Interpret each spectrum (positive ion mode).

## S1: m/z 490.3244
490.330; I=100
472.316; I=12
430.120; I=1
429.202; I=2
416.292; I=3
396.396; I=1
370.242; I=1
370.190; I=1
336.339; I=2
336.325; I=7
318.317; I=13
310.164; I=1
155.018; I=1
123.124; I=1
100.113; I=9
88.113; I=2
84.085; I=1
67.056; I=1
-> Losses from the precursor: H2O to 472.316. Fragments with one fitting formula: 88.113 C5H14N+. No formula scored well. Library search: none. RT = 2.3 min

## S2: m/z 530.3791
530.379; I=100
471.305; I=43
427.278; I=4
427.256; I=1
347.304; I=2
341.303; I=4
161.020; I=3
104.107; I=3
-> Losses from the precursor: C3H9N to 471.305. Fragments with one fitting formula: 104.107 C5H14NO+. Candidate ion formulas, none certain: C27H52N3O7+ 0.09. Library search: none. RT = 2.5 min

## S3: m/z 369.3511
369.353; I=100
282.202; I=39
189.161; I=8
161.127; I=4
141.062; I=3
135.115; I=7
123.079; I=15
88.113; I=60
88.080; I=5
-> Composition C27H45+; not identified further. This scan alone may not settle the call. RT = 2.8 min

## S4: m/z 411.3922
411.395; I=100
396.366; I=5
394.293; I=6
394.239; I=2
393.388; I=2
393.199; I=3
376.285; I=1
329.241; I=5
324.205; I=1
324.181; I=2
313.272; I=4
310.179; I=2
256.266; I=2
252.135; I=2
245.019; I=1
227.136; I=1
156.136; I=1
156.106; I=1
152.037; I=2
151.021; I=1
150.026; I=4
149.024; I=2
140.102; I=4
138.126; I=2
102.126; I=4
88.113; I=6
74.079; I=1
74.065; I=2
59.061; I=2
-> Fragments with one fitting formula: 88.113 C5H14N+, 59.061 C2H7N2+. No formula scored well. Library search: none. RT = 3.4 min

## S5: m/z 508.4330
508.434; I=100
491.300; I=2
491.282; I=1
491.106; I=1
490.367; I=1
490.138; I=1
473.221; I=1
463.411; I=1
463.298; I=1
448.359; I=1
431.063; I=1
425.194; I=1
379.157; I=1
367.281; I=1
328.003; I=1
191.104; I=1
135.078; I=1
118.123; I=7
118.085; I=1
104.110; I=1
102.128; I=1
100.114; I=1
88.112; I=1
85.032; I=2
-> Losses from the precursor: CH3NO to 463.411. Fragments with one fitting formula: 118.123 C6H16NO+, 118.085 C5H12NO2+, 102.128 C6H16N+, 88.112 C5H14N+. No formula scored well. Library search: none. RT = 3.8 min

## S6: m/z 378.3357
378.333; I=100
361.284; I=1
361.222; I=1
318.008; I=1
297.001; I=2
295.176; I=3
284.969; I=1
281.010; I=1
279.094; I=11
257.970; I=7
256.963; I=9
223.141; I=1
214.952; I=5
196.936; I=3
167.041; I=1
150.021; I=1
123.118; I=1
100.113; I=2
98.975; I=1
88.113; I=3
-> Best ion formula, uncertain: C22H45NNaO2+. This ion alone may not settle the call. RT = 4.2 min

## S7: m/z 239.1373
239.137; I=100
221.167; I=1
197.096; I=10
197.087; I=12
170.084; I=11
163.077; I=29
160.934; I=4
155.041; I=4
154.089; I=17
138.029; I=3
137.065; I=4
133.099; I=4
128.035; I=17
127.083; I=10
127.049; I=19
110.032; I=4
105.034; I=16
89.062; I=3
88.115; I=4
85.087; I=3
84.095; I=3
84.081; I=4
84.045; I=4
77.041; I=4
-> Fragments with one fitting formula: 84.081 C5H10N+, 84.045 C4H6NO+. No formula scored well. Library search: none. RT = 4.4 min

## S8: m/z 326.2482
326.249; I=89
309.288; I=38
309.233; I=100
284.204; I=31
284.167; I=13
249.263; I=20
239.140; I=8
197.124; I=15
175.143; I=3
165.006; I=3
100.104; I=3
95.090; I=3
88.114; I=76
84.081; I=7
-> Best ion formula, uncertain: C22H32NO+. This scan alone may not settle the call. RT = 4.5 min

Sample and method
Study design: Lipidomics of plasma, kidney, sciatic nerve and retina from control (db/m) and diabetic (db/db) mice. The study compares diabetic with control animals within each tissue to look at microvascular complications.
Run type: pooled QC
Data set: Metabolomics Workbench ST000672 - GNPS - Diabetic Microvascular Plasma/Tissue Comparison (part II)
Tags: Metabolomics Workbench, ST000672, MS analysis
